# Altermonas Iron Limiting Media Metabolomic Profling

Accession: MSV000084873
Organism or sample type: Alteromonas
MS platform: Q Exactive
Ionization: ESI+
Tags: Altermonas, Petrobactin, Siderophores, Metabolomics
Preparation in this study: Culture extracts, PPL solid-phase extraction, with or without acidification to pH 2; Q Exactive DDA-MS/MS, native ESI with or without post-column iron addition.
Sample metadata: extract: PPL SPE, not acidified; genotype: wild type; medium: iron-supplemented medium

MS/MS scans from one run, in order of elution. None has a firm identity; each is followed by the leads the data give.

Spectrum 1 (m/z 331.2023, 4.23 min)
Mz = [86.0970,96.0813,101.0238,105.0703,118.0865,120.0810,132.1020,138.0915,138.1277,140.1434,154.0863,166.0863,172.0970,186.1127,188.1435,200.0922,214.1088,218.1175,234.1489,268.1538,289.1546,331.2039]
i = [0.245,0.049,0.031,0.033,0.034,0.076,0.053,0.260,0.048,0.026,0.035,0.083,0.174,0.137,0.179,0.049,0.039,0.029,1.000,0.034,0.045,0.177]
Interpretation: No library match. Candidate ion formulas, none certain: C19H27N2O3+, score 0.67. Top candidate: [M+H]+ of C19H26N2O3. Under C19H27N2O3+: main product ions: 289.1546 C16H21N2O3+, 234.1489 C14H20NO2+, 188.1435 C13H18N+, 186.1127 C9H16NO3+, 172.0970 C8H14NO3+, 166.0863 C9H12NO2+, 138.1277 C9H16N+, 138.0915 C8H12NO+, 132.1020 C6H14NO2+, 120.0810 C8H10N+, 96.0813 C6H10N+, 86.0970 C5H12N+.

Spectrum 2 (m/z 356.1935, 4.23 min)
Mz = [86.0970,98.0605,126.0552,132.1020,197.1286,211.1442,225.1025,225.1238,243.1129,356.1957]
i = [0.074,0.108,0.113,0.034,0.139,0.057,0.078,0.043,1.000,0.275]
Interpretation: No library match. Formula: undetermined. Small ions: 126.0552 C6H8NO2+, 98.0605 C5H8NO+, 86.0970 C5H12N+.

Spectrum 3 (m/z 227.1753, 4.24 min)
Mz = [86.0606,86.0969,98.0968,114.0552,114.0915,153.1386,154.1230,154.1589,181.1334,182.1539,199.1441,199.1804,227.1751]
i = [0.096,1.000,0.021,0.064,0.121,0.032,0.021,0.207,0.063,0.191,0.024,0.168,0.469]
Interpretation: [M+H]+ of C12H22N2O2; a weak lead is Cyclo(L-leucyl-leucyl), CC(C)CC1NC(=O)C(CC(C)C)NC1=O or something close to it.
Candidates for C12H22N2O2 [M+H]+, with the chance of each: Cyclo(L-leucyl-leucyl), CC(C)CC1NC(=O)C(CC(C)C)NC1=O (0.48); Cyclo-(Leu-Ile), CCC(C)C1N=C(O)C(CC(C)C)N=C1O (0.04); other (0.48)
Assigned peaks: 86.0606: C4H8NO+ loss of C8H15NO; 86.0969: C5H12N+ loss of C7H11NO2; 114.0552: C5H8NO2+ loss of C7H15N; 114.0915: C6H12NO+ loss of C6H11NO; 154.1589: C10H20N+ loss of C2H3NO2; 181.1334: C10H17N2O+ loss of C2H6O; 182.1539: C11H20NO+ loss of CH3NO; 199.1804: C11H23N2O+ loss of CO; 227.1751: precursor

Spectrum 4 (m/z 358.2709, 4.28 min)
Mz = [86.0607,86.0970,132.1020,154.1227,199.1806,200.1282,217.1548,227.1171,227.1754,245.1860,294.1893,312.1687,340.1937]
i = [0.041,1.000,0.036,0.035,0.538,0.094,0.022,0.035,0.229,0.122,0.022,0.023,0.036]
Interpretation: C18H36N3O4+; most likely C18H35N3O4 as [M+H]+. No structure assigned.
Candidates for C18H35N3O4 [M+H]+, with the chance of each: Leu-leu-leu, CC(C)CC(N)C(=O)NC(CC(C)C)C(=O)NC(CC(C)C)C(=O)O (0.15); Ile-Ile-Ile, CCC(C)C(N)C(=O)NC(C(=O)NC(C(=O)O)C(C)CC)C(C)CC (0.04); other (0.81)
Assigned peaks: 86.0607: C4H8NO+; 86.0970: C5H12N+; 199.1806: C11H23N2O+ loss of C7H13NO3; 200.1282: C10H18NO3+ loss of C8H18N2O; 227.1754: C12H23N2O2+ loss of C6H13NO2; 245.1860: C12H25N2O3+ loss of C6H11NO

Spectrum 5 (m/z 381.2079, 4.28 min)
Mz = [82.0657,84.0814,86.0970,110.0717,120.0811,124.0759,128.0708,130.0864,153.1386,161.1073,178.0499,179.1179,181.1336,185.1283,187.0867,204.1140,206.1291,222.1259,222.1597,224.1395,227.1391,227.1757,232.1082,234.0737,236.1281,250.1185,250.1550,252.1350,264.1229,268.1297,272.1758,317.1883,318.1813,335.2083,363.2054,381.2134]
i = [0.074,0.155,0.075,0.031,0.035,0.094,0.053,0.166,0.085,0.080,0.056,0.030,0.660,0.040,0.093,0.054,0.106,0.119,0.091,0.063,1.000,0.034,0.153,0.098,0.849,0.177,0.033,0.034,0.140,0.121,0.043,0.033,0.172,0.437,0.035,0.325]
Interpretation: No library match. Formula: undetermined. Small ions: 161.1073 C10H13N2+, 153.1386 C9H17N2+, 124.0759 C7H10NO+, 86.0970 C5H12N+, 84.0814 C5H10N+, 82.0657 C5H8N+. Possible markers: 84.0814 (lysine or pipecolate immonium).

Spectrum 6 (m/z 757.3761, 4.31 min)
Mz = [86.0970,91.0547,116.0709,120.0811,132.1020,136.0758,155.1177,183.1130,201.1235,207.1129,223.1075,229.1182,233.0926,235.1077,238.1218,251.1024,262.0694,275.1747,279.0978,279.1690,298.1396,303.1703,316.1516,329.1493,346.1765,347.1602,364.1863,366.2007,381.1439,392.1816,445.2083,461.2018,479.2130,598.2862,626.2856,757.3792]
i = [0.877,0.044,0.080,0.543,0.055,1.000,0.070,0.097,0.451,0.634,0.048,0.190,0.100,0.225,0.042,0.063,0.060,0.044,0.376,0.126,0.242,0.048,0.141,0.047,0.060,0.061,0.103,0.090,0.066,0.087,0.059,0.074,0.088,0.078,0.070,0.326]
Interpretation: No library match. Candidate ion formulas, none certain: C36H57N2O15+, score 0.08. Small ions: 120.0811 C8H10N+, 116.0709 C5H10NO2+, 86.0970 C5H12N+. Possible markers: 120.0811 (phenylalanine immonium), 86.0970 (leucine or isoleucine immonium).

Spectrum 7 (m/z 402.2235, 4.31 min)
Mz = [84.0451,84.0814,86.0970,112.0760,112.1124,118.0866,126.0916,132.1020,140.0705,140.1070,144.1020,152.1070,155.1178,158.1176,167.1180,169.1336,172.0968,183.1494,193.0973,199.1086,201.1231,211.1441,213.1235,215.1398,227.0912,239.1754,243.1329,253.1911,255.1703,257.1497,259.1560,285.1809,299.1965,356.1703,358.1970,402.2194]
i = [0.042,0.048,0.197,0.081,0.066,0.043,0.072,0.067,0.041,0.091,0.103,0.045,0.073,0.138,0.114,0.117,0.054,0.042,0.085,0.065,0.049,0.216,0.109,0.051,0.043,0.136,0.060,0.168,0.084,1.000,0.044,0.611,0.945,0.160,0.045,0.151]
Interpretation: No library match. Candidate ion formulas, none certain: C18H32N3O7+, score 0.35. Small ions: 126.0916 C7H12NO+, 112.1124 C7H14N+, 112.0760 C6H10NO+, 86.0970 C5H12N+. Possible markers: 86.0970 (leucine or isoleucine immonium).

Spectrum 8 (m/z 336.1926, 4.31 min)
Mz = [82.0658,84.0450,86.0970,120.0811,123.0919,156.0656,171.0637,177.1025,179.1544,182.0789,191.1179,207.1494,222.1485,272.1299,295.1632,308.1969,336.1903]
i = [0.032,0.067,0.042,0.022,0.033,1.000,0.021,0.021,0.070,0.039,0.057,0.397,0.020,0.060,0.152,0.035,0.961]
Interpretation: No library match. Candidate ion formulas, none certain: C17H26N3O4+, score 0.85. Top candidate: [M+H]+ of C17H25N3O4. Under C17H26N3O4+: fragment formulas: 272.1299 C16H18NO3+, 207.1494 C12H19N2O+, 191.1179 C11H15N2O+, 179.1544 C11H19N2+, 156.0656 C7H10NO3+, 86.0970 C5H12N+, 84.0450 C4H6NO+. Precursor loses C5H7NO3 to 207.1494.

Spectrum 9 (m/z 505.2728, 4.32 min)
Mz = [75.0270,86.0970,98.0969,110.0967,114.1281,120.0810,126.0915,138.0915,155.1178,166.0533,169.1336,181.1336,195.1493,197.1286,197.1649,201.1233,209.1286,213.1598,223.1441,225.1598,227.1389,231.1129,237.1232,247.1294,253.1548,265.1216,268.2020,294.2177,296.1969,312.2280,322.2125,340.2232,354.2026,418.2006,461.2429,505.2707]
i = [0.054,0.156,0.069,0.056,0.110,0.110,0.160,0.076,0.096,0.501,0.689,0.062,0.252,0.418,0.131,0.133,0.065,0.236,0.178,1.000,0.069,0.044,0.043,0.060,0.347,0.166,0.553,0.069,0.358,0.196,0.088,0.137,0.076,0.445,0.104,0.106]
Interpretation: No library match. Formula: undetermined. Small ions: 126.0915 C7H12NO+, 120.0810 C8H10N+, 114.1281 C7H16N+, 110.0967 C7H12N+, 98.0969 C6H12N+, 86.0970 C5H12N+. Possible markers: 86.0970 (leucine or isoleucine immonium).

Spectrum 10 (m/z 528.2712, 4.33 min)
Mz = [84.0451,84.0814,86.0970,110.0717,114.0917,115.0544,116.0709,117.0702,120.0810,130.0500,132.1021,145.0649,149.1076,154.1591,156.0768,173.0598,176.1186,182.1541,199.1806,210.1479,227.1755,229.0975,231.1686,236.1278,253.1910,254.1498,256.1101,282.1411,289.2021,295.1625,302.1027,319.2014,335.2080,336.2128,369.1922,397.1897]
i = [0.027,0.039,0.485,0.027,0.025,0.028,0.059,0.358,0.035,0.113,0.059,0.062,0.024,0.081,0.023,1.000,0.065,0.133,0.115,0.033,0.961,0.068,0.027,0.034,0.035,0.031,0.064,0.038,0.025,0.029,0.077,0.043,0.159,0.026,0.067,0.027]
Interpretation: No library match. Candidate ion formulas, none certain: C28H38N3O7+, score 0.10. Small ions: 154.1591 C10H20N+, 132.1021 C6H14NO2+, 130.0500 C5H8NO3+, 117.0702 C9H9+, 116.0709 C5H10NO2+, 86.0970 C5H12N+.

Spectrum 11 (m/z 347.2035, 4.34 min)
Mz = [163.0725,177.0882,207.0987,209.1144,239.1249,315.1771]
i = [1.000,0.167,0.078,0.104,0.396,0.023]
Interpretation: [M+H]+ of C13H26N6O5; best candidate, uncertain: COCNc1nc(N(COC)COC)nc(N(COC)COC)n1. Class: Triazines.
Candidates for C13H26N6O5 [M+H]+, with the chance of each: COCNc1nc(N(COC)COC)nc(N(COC)COC)n1 (0.69); other (0.31)
Assigned peaks: 163.0725: C6H7N6+ loss of C7H20O5; 177.0882: C7H9N6+ loss of C6H18O5; 207.0987: C7H15N2O5+ loss of C6H12N4; 209.1144: C7H17N2O5+ loss of C6H10N4

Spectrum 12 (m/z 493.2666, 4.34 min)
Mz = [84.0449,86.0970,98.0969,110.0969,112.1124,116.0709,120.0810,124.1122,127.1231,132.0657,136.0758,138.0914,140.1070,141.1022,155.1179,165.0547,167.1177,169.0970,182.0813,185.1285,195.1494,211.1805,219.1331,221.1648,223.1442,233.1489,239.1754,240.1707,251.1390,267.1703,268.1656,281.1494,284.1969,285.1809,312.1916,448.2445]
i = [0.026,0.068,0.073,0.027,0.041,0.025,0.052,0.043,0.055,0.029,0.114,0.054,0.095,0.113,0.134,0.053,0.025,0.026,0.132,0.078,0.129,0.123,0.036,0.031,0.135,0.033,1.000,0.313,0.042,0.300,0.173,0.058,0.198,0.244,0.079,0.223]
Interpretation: C24H37N4O7+; most likely C24H36N4O7 as [M+H]+. No structure assigned.
Assigned peaks: 86.0970: C5H12N+; 98.0969: C6H12N+; 112.1124: C7H14N+; 120.0810: C8H10N+; 124.1122: C8H14N+; 127.1231: C7H15N2+; 136.0758: C8H10NO+; 138.0914: C8H12NO+; 140.1070: C8H14NO+; 141.1022: C7H13N2O+; 155.1179: C8H15N2O+; 165.0547: C9H9O3+; 182.0813: C9H12NO3+; 185.1285: C9H17N2O2+; 195.1494: C11H19N2O+; 211.1805: C12H23N2O+; 223.1442: C12H19N2O2+; 239.1754: C13H23N2O2+; 240.1707: C12H22N3O2+; 251.1390: C13H19N2O3+; 267.1703: C14H23N2O3+; 268.1656: C13H22N3O3+; 281.1494: C14H21N2O4+; 284.1969: C14H26N3O3+; 285.1809: C14H25N2O4+; 312.1916: C15H26N3O4+ loss of C9H11NO3; 448.2445: C23H34N3O6+ loss of CH3NO

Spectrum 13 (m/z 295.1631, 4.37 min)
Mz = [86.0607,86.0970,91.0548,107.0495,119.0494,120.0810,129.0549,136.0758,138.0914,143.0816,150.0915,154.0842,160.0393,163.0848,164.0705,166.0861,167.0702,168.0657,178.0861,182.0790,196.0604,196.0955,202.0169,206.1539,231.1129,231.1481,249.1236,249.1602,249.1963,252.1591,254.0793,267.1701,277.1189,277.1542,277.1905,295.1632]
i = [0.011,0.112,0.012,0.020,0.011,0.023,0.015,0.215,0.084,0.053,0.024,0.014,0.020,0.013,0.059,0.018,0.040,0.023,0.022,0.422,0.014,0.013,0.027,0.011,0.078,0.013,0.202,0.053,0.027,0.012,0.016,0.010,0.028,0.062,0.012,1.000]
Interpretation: C13H24N2NaO4+; most likely C13H24N2O4 as [M+Na]+. No structure assigned.
Assigned peaks: 86.0970: C5H12N+; 107.0495: C7H7O+ loss of C6H17N2NaO3; 120.0810: C8H10N+ loss of C5H14NNaO4; 136.0758: C8H10NO+ loss of C5H14NNaO3; 138.0914: C8H12NO+ loss of C5H12NNaO3; 143.0816: C6H11N2O2+ loss of C7H13NaO2; 150.0915: C9H12NO+ loss of C4H12NNaO3; 166.0861: C9H12NO2+ loss of C4H12NNaO2; 167.0702: C9H11O3+ loss of C4H13N2NaO; 168.0657: C8H10NO3+ loss of C5H14NNaO; 178.0861: C10H12NO2+ loss of C3H12NNaO2; 182.0790: C7H13NNaO3+ loss of C6H11NO; 295.1632: precursor

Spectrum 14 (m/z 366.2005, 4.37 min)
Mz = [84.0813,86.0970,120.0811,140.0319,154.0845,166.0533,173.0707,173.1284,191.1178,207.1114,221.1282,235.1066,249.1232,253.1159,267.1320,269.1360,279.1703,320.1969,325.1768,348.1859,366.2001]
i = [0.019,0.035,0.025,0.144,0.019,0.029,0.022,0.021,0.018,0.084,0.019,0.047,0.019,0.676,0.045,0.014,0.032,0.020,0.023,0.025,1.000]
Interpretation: C16H29N3NaO5+; most likely C16H29N3O5 as [M+Na]+. No structure assigned.
Assigned peaks: 86.0970: C5H12N+; 140.0319: C4H7NNaO3+; 207.1114: C9H16N2NaO2+ loss of C7H13NO3; 235.1066: C10H16N2NaO3+ loss of C6H13NO2; 253.1159: C10H18N2NaO4+ loss of C6H11NO; 267.1320: C11H20N2NaO4+ loss of C5H9NO; 279.1703: C15H23N2O3+ loss of CH6NNaO2; 366.2001: precursor

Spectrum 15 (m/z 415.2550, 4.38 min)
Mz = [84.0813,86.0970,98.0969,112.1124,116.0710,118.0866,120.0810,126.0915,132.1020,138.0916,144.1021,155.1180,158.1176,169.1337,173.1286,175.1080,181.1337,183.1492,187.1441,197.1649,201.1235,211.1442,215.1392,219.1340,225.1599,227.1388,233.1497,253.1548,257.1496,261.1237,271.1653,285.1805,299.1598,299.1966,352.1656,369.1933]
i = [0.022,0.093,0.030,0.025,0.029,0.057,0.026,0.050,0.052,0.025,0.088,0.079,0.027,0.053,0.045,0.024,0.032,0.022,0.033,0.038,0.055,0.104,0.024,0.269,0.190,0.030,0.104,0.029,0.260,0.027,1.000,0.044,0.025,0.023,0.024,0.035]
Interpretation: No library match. Candidate ion formulas, none certain: C19H35N4O6+, score 0.19. Small ions: 118.0866 C5H12NO2+, 86.0970 C5H12N+.

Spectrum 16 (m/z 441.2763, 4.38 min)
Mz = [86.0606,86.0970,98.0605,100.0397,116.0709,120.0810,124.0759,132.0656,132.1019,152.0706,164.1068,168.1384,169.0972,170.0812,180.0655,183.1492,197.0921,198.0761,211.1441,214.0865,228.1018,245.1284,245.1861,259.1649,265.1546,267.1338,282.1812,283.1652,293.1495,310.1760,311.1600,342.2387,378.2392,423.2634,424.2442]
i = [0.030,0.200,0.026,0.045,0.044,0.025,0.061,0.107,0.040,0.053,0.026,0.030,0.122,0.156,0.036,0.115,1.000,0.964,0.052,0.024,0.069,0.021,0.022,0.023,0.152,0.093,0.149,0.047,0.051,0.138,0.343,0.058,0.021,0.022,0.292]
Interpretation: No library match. Formula: undetermined. Small ions: 132.0656 C5H10NO3+, 124.0759 C7H10NO+, 86.0970 C5H12N+. Possible markers: 86.0970 (leucine or isoleucine immonium).
